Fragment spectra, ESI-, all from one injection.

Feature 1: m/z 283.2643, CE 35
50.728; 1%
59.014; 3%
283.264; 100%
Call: Composition C18H35O2-; not identified further. A better scan would help confirm this. Estimated probability 0.98. Retention time: 387 s.
Fragment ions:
- m/z 59.014 C2H3O2-
- m/z 283.264 precursor
Candidates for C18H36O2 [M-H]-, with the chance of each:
- 18% Palmityl acetate, CCCCCCCCCCCCCCCCOC(C)=O
- 82% other

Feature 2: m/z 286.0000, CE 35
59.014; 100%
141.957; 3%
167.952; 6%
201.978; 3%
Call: By mass alone: 59.014 C2H3O2-. Candidate ion formulas, none certain: C6H10ClN3O6P- (score 0.22, explains 90%); C5H10N3O7P2- (score 0.20, explains 90%). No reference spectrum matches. Retention time: 400 s.

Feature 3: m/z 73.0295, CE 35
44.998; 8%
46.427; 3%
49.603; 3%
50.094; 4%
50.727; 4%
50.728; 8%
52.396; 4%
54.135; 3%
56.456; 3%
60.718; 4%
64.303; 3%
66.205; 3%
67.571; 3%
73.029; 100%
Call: Composition C3H5O2-; not identified further. A better scan would help confirm this. Retention time: 400 s.

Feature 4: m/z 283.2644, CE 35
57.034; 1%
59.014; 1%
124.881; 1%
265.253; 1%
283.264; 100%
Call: Ion C18H35O2-, likely [M-H]- of C18H36O2; structure open. Estimated probability 0.77. Retention time: 404 s.
Fragment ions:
- m/z 57.034 C3H5O-
- m/z 59.014 C2H3O2-
- m/z 265.253 C18H33O-
- m/z 283.264 precursor

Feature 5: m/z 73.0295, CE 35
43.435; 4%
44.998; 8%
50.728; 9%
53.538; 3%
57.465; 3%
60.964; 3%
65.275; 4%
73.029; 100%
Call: Composition C3H5O2-; not identified further. A better scan would help confirm this. Retention time: 405 s.

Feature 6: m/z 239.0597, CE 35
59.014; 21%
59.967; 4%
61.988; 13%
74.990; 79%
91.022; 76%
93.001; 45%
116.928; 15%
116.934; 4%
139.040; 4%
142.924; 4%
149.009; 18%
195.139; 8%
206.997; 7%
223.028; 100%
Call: Neutral losses: C6H10O4 to 93.001. Candidate ion formulas, none certain: C8H15O6S- (score 0.88, explains 68%). If C8H15O6S-: main product ions: 223.028 C7H11O6S-, 149.009 C4H5O6-, 93.001 C2H5O2S-, 91.022 C3H7OS-, 74.990 C2H3OS-, 59.014 C2H3O2-. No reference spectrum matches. Retention time: 405 s.

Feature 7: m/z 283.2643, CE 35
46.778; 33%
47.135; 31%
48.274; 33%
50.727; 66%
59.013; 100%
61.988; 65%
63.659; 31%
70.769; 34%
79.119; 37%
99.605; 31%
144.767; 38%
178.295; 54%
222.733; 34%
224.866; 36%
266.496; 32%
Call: Composition C18H35O2-; not identified further. Much of the strong signal is not assigned to this ion. Retention time: 405 s.

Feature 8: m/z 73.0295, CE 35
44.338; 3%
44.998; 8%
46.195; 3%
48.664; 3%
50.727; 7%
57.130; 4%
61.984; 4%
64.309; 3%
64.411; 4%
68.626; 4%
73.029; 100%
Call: Composition C3H5O2-; not identified further. A better scan would help confirm this. Retention time: 386 s.

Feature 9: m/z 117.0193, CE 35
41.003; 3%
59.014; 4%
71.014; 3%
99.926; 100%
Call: Composition C4H5O4-; not identified further. Much of the strong signal is not assigned to this ion. The spectrum may be mixed. Retention time: 397 s.

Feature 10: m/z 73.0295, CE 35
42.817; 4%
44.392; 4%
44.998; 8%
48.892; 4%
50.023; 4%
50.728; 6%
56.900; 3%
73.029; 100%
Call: Composition C3H5O2-; not identified further. Retention time: 390 s.

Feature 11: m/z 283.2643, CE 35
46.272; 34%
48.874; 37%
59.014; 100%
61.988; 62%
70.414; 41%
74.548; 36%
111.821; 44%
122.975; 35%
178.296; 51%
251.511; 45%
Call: Composition C18H35O2-; not identified further. Much of the strong signal is not assigned to this ion. Retention time: 394 s.

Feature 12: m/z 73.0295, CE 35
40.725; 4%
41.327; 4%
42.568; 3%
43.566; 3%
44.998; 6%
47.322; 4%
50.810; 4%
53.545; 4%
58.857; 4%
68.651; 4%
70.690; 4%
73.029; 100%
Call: Composition C3H5O2-; not identified further. A better scan would help confirm this. Retention time: 395 s.

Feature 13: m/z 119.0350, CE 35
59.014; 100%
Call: Composition C4H7O4-; not identified further. This ion alone may not settle the call. Estimated probability 0.95. The spectrum may be mixed. Retention time: 386 s.
Fragment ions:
- m/z 59.014 C2H3O2-

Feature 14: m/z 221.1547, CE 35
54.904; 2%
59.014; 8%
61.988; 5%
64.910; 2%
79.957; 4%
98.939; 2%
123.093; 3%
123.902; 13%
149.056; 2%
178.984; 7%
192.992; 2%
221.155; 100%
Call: Composition C14H21O2-; not identified further. Retention time: 391 s.

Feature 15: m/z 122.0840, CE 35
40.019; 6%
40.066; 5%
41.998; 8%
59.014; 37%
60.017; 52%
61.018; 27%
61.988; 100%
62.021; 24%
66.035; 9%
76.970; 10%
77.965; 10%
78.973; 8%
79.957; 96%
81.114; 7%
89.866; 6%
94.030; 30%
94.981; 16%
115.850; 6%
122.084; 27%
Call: By mass alone: 66.035 C4H4N-. No confident formula. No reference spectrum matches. Retention time: 394 s.

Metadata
Organism or sample type: Homo sapiens
Acquired on: Thermo Orbitrap Fusion Lumos Tribrid
Preparation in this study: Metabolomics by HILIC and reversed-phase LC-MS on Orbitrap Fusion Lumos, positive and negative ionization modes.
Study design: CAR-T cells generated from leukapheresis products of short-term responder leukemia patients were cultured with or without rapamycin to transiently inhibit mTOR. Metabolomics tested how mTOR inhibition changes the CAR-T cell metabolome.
Run details: material: CAR-T cells; method: HILIC negative mode; health: leukemia, short-term responder to CD19 CAR T therapy; treatment: untreated control
Title: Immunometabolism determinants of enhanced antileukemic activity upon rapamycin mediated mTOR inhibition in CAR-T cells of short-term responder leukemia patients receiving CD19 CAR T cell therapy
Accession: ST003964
